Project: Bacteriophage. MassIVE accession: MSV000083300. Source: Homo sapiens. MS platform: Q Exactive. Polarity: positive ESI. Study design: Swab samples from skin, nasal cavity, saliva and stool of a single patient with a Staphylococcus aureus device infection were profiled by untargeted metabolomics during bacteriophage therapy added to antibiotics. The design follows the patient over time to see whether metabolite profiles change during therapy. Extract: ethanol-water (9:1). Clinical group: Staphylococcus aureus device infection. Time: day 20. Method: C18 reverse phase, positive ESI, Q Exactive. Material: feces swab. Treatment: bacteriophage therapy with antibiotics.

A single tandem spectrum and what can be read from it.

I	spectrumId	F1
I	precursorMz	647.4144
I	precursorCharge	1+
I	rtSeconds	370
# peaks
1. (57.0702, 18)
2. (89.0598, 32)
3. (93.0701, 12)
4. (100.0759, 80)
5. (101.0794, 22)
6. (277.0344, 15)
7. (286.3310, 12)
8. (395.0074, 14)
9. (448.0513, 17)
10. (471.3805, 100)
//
Small ions: 100.0759 C5H10NO+, 93.0701 C7H9+, 89.0598 C4H9O2+, 57.0702 C4H9+.
